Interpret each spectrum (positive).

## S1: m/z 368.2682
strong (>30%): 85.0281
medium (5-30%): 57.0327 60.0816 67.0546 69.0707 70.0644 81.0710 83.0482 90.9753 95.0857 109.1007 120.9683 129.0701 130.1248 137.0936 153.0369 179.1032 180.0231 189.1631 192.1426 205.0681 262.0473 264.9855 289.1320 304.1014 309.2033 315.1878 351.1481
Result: Fragments with one fitting formula: 129.0701 C10H9+, 109.1007 C8H13+, 85.0281 C4H5O2+, 69.0707 C5H9+, 60.0816 C3H10N+. Often a marker: 85.0281 (the acylcarnitine marker); isomers are possible.

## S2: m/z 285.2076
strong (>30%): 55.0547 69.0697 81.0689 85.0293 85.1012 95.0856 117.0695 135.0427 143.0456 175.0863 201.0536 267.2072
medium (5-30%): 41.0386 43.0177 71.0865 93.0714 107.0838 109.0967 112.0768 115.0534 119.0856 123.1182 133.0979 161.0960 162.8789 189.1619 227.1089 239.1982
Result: Fragments with one fitting formula: 95.0856 C7H11+, 85.1012 C6H13+, 85.0293 C4H5O2+, 69.0697 C5H9+, 55.0547 C4H7+.

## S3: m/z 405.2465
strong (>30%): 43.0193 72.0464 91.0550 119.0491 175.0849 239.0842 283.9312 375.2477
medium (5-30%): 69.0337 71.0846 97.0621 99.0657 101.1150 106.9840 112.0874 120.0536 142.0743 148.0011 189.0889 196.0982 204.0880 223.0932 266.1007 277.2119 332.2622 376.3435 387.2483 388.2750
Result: Fragments with one fitting formula: 99.0657 C3H7N4+, 91.0550 C7H7+, 71.0846 C5H11+. Often a marker: 91.0550 (benzyl or tropylium); isomers are possible.

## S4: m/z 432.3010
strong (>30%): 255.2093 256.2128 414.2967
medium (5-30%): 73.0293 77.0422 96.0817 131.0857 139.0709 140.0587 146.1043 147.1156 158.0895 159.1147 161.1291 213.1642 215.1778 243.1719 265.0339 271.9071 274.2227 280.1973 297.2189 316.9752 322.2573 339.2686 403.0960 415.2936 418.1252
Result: Fragments with one fitting formula: 131.0857 C10H11+, 96.0817 C6H10N+, 73.0293 C3H5O2+.

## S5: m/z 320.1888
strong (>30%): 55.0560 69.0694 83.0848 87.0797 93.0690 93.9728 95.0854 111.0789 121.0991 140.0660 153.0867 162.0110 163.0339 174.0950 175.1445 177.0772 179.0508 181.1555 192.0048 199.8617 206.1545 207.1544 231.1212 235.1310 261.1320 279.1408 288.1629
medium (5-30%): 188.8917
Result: Precursor loses CH4O to 288.1629. Fragments with one fitting formula: 95.0854 C7H11+, 83.0848 C6H11+, 69.0694 C5H9+.

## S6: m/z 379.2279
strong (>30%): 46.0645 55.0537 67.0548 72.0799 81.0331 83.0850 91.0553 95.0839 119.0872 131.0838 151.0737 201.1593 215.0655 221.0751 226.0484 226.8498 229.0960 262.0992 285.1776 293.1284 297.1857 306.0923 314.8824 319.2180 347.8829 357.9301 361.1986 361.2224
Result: Fragments with one fitting formula: 91.0553 C7H7+, 83.0850 C6H11+, 72.0799 C4H10N+, 67.0548 C5H7+, 55.0537 C4H7+. Often a marker: 91.0553 (benzyl or tropylium); isomers are possible.

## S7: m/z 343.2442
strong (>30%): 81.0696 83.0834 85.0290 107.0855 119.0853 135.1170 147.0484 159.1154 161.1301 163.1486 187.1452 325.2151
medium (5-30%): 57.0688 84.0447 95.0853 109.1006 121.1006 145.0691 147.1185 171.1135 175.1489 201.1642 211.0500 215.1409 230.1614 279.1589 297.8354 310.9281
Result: Fragments with one fitting formula: 163.1486 C12H19+, 135.1170 C10H15+, 119.0853 C9H11+, 85.0290 C4H5O2+, 81.0696 C6H9+.

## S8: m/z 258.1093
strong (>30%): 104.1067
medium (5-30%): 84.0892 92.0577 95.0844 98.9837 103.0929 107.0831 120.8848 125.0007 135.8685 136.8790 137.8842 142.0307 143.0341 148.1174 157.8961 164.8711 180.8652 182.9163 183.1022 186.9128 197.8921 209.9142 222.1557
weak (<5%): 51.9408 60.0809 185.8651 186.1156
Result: Fragment formulas: 125.0007 C2H6O4P+, 104.1067 C5H14NO+, 98.9837 H4O4P+, 95.0844 C7H11+, 60.0809 C3H10N+. Ion formula probably C8H21NO6P+.

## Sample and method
Sample origin: Homo sapiens
Instrument: 6545 Q-TOF LC/MS
Project: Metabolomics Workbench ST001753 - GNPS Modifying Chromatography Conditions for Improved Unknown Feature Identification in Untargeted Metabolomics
